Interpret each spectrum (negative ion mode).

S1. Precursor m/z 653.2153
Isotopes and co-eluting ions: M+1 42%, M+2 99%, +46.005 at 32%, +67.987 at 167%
89.0239 = 0.07 C3H5O3-
149.0445 = 1.00 C5H9O5-
287.1904 = 0.08
300.9981 = 0.64
579.3260 = 0.08
ID: Best ion formula, uncertain: C23H41O21-. Another ion of the same compound would help confirm this. (p = 0.54). Elutes at 1.4 min. CE 40.

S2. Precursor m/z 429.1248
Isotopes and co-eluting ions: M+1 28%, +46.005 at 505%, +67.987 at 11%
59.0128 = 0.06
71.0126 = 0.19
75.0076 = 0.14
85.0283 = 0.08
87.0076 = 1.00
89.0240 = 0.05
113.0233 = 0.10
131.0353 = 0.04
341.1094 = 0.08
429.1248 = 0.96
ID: Formula: undetermined. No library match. Elutes at 1.5 min. CE 40.

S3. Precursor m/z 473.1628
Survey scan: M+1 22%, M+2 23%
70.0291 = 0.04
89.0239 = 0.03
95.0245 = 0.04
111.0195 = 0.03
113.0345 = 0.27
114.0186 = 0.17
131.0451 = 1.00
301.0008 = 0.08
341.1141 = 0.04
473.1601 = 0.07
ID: Formula: undetermined. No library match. Elutes at 1.5 min. CE 40.

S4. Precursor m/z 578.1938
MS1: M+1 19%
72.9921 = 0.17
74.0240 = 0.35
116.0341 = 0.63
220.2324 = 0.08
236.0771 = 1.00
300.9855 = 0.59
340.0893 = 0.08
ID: Formula: undetermined. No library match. Elutes at 1.5 min. CE 40.

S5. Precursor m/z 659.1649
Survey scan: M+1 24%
71.0128 = 0.16 C3H3O2-
72.9926 = 0.27 C2HO3-
115.0038 = 0.24 C4H3O4-
133.0133 = 1.00 C4H5O5-
136.9845 = 0.90 C4H2NaO4-
154.9953 = 0.94 C4H4NaO5-
300.9949 = 0.55
329.9902 = 0.12
351.7758 = 0.12
659.1732 = 0.23
ID: Best ion formula, uncertain: C22H36NaO21-. Another ion of the same compound would help confirm this. (p = 0.59). Elutes at 1.5 min. CE 40.

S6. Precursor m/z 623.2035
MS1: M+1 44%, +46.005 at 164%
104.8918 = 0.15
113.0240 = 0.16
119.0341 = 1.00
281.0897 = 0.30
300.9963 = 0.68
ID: Tentative formulas, best first: C35H31N2O9- (88% of fragment height). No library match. Elutes at 1.5 min. CE 40.

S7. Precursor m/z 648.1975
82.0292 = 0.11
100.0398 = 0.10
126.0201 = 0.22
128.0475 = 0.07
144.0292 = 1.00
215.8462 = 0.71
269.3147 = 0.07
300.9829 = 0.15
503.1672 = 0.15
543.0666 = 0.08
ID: Formula: undetermined. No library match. Elutes at 1.5 min. CE 40.

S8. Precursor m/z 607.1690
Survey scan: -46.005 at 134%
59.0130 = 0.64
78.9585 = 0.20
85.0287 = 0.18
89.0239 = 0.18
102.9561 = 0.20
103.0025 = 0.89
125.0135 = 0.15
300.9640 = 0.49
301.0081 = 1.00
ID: Formula: undetermined. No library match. Elutes at 1.5 min. CE 40.

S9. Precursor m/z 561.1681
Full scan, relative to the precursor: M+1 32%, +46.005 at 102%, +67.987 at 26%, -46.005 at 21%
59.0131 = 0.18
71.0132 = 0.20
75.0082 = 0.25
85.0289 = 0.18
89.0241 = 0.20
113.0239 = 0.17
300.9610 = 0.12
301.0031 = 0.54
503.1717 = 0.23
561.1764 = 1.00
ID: Formula: undetermined. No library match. Elutes at 1.5 min. CE 40.

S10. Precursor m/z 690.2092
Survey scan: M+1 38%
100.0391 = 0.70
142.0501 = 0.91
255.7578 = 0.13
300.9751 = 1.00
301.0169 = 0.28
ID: Formula: undetermined. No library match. Elutes at 1.5 min. CE 40.

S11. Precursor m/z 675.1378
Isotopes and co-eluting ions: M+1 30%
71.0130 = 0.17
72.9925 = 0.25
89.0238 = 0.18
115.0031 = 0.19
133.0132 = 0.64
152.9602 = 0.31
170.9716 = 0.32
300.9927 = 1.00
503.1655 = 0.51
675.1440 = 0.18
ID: Formula: undetermined. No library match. Elutes at 1.5 min. CE 40.

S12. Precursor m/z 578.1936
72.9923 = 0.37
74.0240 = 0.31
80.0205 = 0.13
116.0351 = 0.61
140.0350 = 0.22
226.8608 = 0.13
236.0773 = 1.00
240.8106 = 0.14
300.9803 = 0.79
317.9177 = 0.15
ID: Formula: undetermined. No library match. Elutes at 1.5 min. CE 40.

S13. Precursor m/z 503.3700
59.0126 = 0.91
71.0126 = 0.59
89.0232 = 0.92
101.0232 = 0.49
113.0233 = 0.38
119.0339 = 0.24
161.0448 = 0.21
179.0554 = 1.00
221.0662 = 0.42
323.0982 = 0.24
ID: Formula: undetermined. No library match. The spectrum may be mixed. Elutes at 1.5 min. CE 40.

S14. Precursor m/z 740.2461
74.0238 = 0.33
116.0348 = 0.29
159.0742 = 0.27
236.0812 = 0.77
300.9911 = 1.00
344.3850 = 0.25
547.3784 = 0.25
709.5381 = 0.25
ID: Formula: undetermined. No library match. Elutes at 1.5 min. CE 40.

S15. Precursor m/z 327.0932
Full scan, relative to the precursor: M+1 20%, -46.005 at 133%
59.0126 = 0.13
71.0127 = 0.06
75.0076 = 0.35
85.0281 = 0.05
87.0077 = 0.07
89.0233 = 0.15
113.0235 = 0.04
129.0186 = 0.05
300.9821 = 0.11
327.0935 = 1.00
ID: Formula: undetermined. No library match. Elutes at 1.5 min. CE 40.

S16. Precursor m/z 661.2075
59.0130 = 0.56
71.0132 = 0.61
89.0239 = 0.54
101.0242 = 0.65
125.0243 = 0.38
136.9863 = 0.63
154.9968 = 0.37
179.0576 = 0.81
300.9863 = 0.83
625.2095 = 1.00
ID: Formula: undetermined. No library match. The spectrum may be mixed. Elutes at 1.5 min. CE 40.

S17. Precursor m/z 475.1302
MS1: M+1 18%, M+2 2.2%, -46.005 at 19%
71.0126 = 0.09 C3H3O2-
89.0238 = 0.03
115.0026 = 0.35 C4H3O4-
133.0132 = 1.00 C4H5O5-
133.0512 = 0.02
301.0015 = 0.03
ID: Best ion formula, uncertain: C16H27O16-. (p = 0.51). Elutes at 1.5 min. CE 40.

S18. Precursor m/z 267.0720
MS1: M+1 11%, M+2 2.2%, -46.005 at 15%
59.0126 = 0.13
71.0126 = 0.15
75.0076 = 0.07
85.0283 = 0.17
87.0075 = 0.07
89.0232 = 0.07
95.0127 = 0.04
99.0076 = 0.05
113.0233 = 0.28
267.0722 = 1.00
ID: Precursor loses C6H12O6 to 87.0075. Formula: undetermined. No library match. Elutes at 1.5 min. CE 40.

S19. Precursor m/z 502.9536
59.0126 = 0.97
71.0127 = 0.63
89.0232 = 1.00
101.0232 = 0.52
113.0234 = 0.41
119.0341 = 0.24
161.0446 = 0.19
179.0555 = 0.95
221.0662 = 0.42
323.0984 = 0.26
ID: Formula: undetermined. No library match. The spectrum may be mixed. Elutes at 1.5 min. CE 40.

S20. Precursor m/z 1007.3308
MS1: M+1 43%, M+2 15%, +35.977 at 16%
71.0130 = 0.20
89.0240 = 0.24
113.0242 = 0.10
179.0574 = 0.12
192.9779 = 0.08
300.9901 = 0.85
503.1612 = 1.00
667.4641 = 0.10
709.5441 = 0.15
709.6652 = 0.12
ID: The ion at 503.1612 would be the monomer if this is a proton-bound dimer. Formula: undetermined. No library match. Elutes at 1.5 min. CE 40.

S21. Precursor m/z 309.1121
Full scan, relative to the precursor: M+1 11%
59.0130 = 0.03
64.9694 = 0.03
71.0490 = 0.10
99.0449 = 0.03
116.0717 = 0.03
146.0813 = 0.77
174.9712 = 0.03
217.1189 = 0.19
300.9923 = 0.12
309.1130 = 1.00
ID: Tentative formulas, best first: C13H18N4O3P- (54% of fragment height). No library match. Elutes at 1.5 min. CE 40.

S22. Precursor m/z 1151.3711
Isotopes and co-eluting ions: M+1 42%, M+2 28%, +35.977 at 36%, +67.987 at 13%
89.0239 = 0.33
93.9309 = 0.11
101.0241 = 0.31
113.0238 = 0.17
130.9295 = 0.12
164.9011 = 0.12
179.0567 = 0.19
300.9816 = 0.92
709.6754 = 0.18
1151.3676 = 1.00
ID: Formula: undetermined. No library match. Elutes at 1.5 min. CE 40.

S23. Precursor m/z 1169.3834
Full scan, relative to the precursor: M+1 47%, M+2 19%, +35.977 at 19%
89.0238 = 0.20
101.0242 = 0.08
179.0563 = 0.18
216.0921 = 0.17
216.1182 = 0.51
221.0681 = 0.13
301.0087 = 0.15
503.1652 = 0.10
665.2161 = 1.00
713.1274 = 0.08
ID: Formula: undetermined. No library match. Elutes at 1.6 min. CE 40.

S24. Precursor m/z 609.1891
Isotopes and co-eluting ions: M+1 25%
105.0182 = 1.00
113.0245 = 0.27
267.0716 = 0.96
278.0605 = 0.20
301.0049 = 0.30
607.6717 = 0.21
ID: Best ion formula, uncertain: C21H37O20-. Another ion of the same compound would help confirm this. Elutes at 1.6 min. CE 40.

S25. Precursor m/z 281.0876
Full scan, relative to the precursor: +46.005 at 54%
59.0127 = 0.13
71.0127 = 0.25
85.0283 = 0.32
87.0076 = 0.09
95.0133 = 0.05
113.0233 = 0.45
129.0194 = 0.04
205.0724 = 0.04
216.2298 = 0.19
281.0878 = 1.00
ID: Formula: undetermined. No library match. Elutes at 1.6 min. CE 40.

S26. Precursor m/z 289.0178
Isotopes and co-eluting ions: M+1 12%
71.0127 = 0.07 C3H3O2-
72.9923 = 0.03
89.0236 = 0.02
115.0025 = 0.38 C4H3O4-
133.0132 = 1.00 C4H5O5-
216.2129 = 0.03
289.0180 = 0.09 C10H9O10- (precursor)
ID: Best ion formula, uncertain: C10H9O10-. (p = 0.56). Elutes at 1.6 min. CE 40.
Ranked candidates for C10H10O10 [M-H]-: O=CCC1(O)CC(=O)OC(C(=O)O)CC(=O)OOC1=O 10% | 1,4,7,10,13-pentaoxacyclopentadecane-2,5,8,11,14-pentone, O=C1COC(=O)COC(=O)COC(=O)COC(=O)CO1 4% | something else 86%

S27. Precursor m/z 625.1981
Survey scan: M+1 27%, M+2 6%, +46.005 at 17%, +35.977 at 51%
59.0132 = 0.73 C2H3O2-
71.0134 = 0.47 C3H3O2-
89.0233 = 0.70 C3H5O3-
101.0231 = 0.71 C4H5O3-
113.0247 = 0.35
119.0349 = 0.26 C4H7O4-
125.0251 = 0.37
179.0556 = 1.00 C6H11O6-
221.0699 = 0.33
300.9858 = 0.58
ID: Tentatively COc1ccc(OC2OC(COC3OC(COC4OC(CO)C(O)C(O)C4O)C(O)C(O)C3O)C(O)C(O)C2O)cc1O or a related isomer (C25H38O18, [M-H]-). (p = 0.51). Elutes at 1.6 min. CE 40.

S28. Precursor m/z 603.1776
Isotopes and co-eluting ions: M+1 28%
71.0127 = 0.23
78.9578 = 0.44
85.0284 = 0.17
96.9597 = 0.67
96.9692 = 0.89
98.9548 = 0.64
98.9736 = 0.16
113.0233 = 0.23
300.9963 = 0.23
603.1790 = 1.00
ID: Formula: undetermined. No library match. Elutes at 1.6 min. CE 40.

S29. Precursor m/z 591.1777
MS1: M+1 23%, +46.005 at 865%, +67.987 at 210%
59.0132 = 0.09 C2H3O2-
71.0128 = 0.05 C3H3O2-
85.0292 = 0.05 C4H5O2-
87.0076 = 1.00 C3H3O3-
89.0240 = 0.08 C3H5O3-
113.0247 = 0.08
179.0565 = 0.05
300.9881 = 0.25 C3H9O16-
503.1624 = 0.39
591.1776 = 0.37 C21H35O19- (precursor)
ID: Best ion formula, uncertain: C21H35O19-. (p = 0.85). Elutes at 1.6 min. CE 40.

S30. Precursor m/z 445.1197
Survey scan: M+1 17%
59.0125 = 0.48 C2H3O2-
78.9580 = 0.07
89.0240 = 0.07 C3H5O3-
96.9597 = 0.07
102.9554 = 0.32
103.0025 = 1.00 C3H3O4-
174.7860 = 0.06
176.2047 = 0.07
300.9645 = 0.22
301.0073 = 0.50
ID: Best ion formula, uncertain: C15H25O15-. This scan alone may not settle the call. (p = 0.70). Elutes at 1.6 min. CE 40.

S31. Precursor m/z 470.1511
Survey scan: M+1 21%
101.9199 = 0.03
128.0342 = 1.00 C5H6NO3-
300.9682 = 0.05
301.0097 = 0.07
415.7826 = 0.03
ID: Best ion formula, uncertain: C17H28NO14-. This scan alone may not settle the call. (p = 0.69). Elutes at 1.6 min. CE 40.
Ranked candidates for C17H29NO14 [M-H]-: NC(CCC(=O)OCC1OC(OC2C(CO)OC(O)C(O)C2O)C(O)C(O)C1O)C(=O)O 11% | NC(CCC(=O)OCC1OC(OC2(CO)OC(CO)C(O)C2O)C(O)C(O)C1O)C(=O)O 7% | NC(CCC(=O)OC1C(OC2C(CO)OC(O)C(O)C2O)OC(CO)C(O)C1O)C(=O)O 3% | NC(CCC(=O)OCC1(OC2OC(CO)C(O)C(O)C2O)OC(CO)C(O)C1O)C(=O)O 3% | something else 76%

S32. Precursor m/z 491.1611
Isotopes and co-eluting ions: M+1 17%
89.0240 = 0.15 C3H5O3-
149.0446 = 1.00 C5H9O5-
167.0352 = 0.06
184.1317 = 0.06
213.7778 = 0.37
213.8138 = 0.11
300.9631 = 0.05
301.0076 = 0.08
362.3352 = 0.06
433.6963 = 0.06
ID: Best ion formula, uncertain: C17H31O16-. This scan alone may not settle the call. (p = 0.77). Elutes at 1.6 min. CE 40.

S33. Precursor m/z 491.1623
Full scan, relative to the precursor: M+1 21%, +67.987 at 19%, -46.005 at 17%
75.0082 = 0.10 C2H3O3-
89.0240 = 0.10 C3H5O3-
149.0444 = 1.00 C5H9O5-
213.7757 = 0.48
213.8167 = 0.14
231.9291 = 0.08
300.9684 = 0.12
301.0096 = 0.09
324.9938 = 0.08
474.4597 = 0.08
ID: Best ion formula, uncertain: C17H31O16-. This scan alone may not settle the call. (p = 0.77). Elutes at 1.6 min. CE 40.

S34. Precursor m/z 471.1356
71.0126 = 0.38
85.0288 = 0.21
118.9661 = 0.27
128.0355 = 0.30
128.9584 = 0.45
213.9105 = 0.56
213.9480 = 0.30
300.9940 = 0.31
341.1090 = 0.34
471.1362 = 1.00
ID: Formula: undetermined. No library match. The spectrum may be mixed. Elutes at 1.6 min. CE 40.

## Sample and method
Organism or sample type: Triticum aestivum
Mass spectrometer: Thermo Q Exactive HF-X Orbitrap
Study design: Two high-quality wheat cultivars with different processing quality were compared by untargeted metabolomics of mature grains. The design compares cultivar ZM7698 with ZM22 (the control), with six replicates each, in positive and negative ionisation modes.
Extract: 80% methanol
Strain: Zhoumai 22
Material: grain
Method: negative polarity, C18
Sample metadata: sample source: wheat grains
Dataset: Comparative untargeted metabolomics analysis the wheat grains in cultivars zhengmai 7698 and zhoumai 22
